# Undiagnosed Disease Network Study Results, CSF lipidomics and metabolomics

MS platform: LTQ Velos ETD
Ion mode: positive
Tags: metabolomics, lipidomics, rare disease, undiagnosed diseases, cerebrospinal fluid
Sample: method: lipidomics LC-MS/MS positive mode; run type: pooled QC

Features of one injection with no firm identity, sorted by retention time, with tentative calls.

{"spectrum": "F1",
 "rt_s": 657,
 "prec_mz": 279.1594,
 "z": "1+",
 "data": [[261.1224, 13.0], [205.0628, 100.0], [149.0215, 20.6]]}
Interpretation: Tentative composition C16H23O4+. Much of the strong signal is not assigned to this ion.

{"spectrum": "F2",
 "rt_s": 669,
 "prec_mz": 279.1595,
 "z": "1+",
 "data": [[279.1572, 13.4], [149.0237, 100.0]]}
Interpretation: Likely formula C16H22O4 ([M+H]+, ion C16H23O4+). Confidence 0.80.
Peak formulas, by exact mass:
  279.1572 = precursor
  149.0237 = C8H5O3+
Candidates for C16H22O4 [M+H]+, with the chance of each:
  0.35 Dibutyl phthalate, CCCCOC(=O)c1ccccc1C(=O)OCCCC
  0.07 Diisobutyl phthalate, CC(C)COC(=O)c1ccccc1C(=O)OCC(C)C
  0.06 Octyl hydrogen phthalate, CCCCCCCCOC(=O)c1ccccc1C(=O)O
  0.03 2-Methyl butyl propyl phthalate, CCCOC(=O)c1ccccc1C(=O)OCC(C)CC
  0.49 other

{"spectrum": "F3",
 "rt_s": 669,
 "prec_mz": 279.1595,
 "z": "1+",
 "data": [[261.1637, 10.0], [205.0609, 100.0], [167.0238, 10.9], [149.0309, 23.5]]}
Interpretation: Ion formula C16H23O4+; adduct and structure open. A better scan would help confirm this. Much of the strong signal is not assigned to this ion.

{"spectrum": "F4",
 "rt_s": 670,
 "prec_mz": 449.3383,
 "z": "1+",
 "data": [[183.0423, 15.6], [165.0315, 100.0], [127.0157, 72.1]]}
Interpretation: Tentative composition C26H45N2O4+. A better scan would help confirm this. Much of the strong signal is not assigned to this ion.

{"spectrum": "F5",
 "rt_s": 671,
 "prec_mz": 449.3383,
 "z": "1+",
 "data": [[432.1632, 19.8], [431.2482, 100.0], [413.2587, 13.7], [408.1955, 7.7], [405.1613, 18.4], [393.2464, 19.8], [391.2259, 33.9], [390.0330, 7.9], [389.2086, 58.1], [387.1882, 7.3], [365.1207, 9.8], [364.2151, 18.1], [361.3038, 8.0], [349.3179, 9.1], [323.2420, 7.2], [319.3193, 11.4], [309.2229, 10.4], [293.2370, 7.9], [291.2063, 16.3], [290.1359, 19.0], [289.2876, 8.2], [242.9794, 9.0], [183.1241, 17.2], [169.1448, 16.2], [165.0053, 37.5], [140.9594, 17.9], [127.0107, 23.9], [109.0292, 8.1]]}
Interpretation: Tentative composition C26H45N2O4+. A better scan would help confirm this.

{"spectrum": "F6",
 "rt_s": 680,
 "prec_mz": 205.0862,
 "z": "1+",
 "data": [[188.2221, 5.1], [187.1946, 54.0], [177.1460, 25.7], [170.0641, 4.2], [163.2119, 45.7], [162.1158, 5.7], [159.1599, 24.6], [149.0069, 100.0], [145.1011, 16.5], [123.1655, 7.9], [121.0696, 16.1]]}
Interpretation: Tentative composition C12H13O3+. A better scan would help confirm this. Much of the strong signal is not assigned to this ion.

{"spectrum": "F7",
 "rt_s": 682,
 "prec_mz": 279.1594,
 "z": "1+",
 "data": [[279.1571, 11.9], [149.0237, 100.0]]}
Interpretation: Tentatively Dibutyl phthalate, CCCCOC(=O)c1ccccc1C(=O)OCCCC or a related isomer (C16H22O4, [M+H]+). Confidence 0.52.
Peak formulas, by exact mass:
  279.1571 = precursor
  149.0237 = C8H5O3+
Candidates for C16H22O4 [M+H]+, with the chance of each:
  0.52 Dibutyl phthalate, CCCCOC(=O)c1ccccc1C(=O)OCCCC
  0.07 Diisobutyl phthalate, CC(C)COC(=O)c1ccccc1C(=O)OCC(C)C
  0.05 MEHP, CCCCC(CC)COC(=O)c1ccccc1C(=O)O
  0.36 other

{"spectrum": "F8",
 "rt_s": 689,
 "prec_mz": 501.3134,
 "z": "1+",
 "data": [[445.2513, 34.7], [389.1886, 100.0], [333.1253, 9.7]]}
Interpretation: Likely formula C30H45O4P ([M+H]+, ion C30H46O4P+). Confidence 0.78.
Peak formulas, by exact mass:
  445.2513 = C26H38O4P+ loss of C4H8
  389.1886 = C22H30O4P+
  333.1253 = C18H22O4P+
Candidates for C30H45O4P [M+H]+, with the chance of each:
  0.22 CC1c2cc(C(C)(C)C)cc(C(C)(C)C)c2OP(=O)(O)Oc2c1cc(C(C)(C)C)cc2C(C)(C)C
  0.06 Cc1c(C(C)(C)C)cc(C(C)(C)C)c2c1-c1c(C)c(C(C)(C)C)cc(C(C)(C)C)c1OP(=O)(O)O2
  0.04 CC(C)(C)c1cc2c(c(C(C)(C)C)c1)OP(=O)(O)Oc1c(cc(C(C)(C)C)cc1C(C)(C)C)CC2
  0.68 other

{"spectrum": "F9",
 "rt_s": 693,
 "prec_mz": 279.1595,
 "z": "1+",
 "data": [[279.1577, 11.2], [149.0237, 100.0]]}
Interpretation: Tentatively Dibutyl phthalate, CCCCOC(=O)c1ccccc1C(=O)OCCCC or a related isomer (C16H22O4, [M+H]+). Confidence 0.52.
Peak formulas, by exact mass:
  279.1577 = precursor
  149.0237 = C8H5O3+
Candidates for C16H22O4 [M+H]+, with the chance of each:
  0.52 Dibutyl phthalate, CCCCOC(=O)c1ccccc1C(=O)OCCCC
  0.06 Diisobutyl phthalate, CC(C)COC(=O)c1ccccc1C(=O)OCC(C)C
  0.04 Octyl hydrogen phthalate, CCCCCCCCOC(=O)c1ccccc1C(=O)O
  0.38 other

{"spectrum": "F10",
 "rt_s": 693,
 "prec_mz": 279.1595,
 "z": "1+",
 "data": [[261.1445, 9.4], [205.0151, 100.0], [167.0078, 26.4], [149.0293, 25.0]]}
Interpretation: Ion formula C16H23O4+; adduct and structure open. A better scan would help confirm this. Much of the strong signal is not assigned to this ion.

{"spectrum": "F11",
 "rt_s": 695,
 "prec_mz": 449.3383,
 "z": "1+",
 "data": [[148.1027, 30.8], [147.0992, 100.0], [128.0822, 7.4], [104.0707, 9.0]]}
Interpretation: Tentative composition C26H45N2O4+. A better scan would help confirm this. Much of the strong signal is not assigned to this ion.

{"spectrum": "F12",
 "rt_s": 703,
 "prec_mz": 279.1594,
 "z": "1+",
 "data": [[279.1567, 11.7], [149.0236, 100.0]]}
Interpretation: Likely formula C16H22O4 ([M+H]+, ion C16H23O4+). Likely class: Benzene and substituted derivatives. Confidence 0.89.
Peak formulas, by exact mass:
  279.1567 = precursor
  149.0236 = C8H5O3+
Candidates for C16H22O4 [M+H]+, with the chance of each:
  0.30 Diisobutyl phthalate, CC(C)COC(=O)c1ccccc1C(=O)OCC(C)C
  0.07 Dibutyl phthalate, CCCCOC(=O)c1ccccc1C(=O)OCCCC
  0.06 Octyl hydrogen phthalate, CCCCCCCCOC(=O)c1ccccc1C(=O)O
  0.57 other

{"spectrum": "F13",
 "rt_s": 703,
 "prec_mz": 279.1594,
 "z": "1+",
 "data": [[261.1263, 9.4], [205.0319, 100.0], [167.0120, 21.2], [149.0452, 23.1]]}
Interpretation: Ion formula C16H23O4+; adduct and structure open. A better scan would help confirm this. Much of the strong signal is not assigned to this ion.

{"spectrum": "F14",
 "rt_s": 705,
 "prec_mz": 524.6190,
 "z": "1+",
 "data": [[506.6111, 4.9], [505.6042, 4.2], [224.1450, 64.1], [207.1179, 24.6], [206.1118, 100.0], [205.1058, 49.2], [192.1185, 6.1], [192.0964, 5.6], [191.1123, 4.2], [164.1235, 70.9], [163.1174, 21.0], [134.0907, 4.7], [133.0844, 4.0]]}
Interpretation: Likely inorganic or metal-containing ion. A better scan would help confirm this. Confidence 0.78.

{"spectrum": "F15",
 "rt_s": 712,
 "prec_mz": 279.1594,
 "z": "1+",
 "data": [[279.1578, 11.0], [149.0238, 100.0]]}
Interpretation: Tentatively Dibutyl phthalate, CCCCOC(=O)c1ccccc1C(=O)OCCCC or a related isomer (C16H22O4, [M+H]+). Confidence 0.51.
Peak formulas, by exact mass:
  279.1578 = precursor
  149.0238 = C8H5O3+
Candidates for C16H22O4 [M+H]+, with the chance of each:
  0.51 Dibutyl phthalate, CCCCOC(=O)c1ccccc1C(=O)OCCCC
  0.07 Diisobutyl phthalate, CC(C)COC(=O)c1ccccc1C(=O)OCC(C)C
  0.05 MEHP, CCCCC(CC)COC(=O)c1ccccc1C(=O)O
  0.37 other

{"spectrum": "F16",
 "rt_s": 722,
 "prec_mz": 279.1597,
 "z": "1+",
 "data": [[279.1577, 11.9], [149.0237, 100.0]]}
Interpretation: Likely formula C16H22O4 ([M+H]+, ion C16H23O4+). Confidence 0.78.
Peak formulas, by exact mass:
  279.1577 = precursor
  149.0237 = C8H5O3+
Candidates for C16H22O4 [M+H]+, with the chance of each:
  0.30 Dibutyl phthalate, CCCCOC(=O)c1ccccc1C(=O)OCCCC
  0.06 Octyl hydrogen phthalate, CCCCCCCCOC(=O)c1ccccc1C(=O)O
  0.06 Diisobutyl phthalate, CC(C)COC(=O)c1ccccc1C(=O)OCC(C)C
  0.58 other

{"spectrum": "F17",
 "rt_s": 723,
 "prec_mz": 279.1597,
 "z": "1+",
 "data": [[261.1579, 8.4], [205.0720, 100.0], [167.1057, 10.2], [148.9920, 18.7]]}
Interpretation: Ion formula C16H23O4+; adduct and structure open. A better scan would help confirm this. Much of the strong signal is not assigned to this ion.

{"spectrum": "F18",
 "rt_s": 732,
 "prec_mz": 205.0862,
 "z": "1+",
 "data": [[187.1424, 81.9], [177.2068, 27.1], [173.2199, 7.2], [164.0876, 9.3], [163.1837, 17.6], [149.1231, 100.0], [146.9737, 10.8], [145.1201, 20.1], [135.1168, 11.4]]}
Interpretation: Tentative composition C12H13O3+. A better scan would help confirm this. Much of the strong signal is not assigned to this ion.

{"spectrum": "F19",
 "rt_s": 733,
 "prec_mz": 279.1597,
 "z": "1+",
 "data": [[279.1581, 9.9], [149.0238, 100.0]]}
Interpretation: Tentatively Dibutyl phthalate, CCCCOC(=O)c1ccccc1C(=O)OCCCC or a related isomer (C16H22O4, [M+H]+). Confidence 0.52.
Peak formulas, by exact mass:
  279.1581 = precursor
  149.0238 = C8H5O3+
Candidates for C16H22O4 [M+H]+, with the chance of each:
  0.36 Dibutyl phthalate, CCCCOC(=O)c1ccccc1C(=O)OCCCC
  0.06 Octyl hydrogen phthalate, CCCCCCCCOC(=O)c1ccccc1C(=O)O
  0.05 Diisobutyl phthalate, CC(C)COC(=O)c1ccccc1C(=O)OCC(C)C
  0.53 other
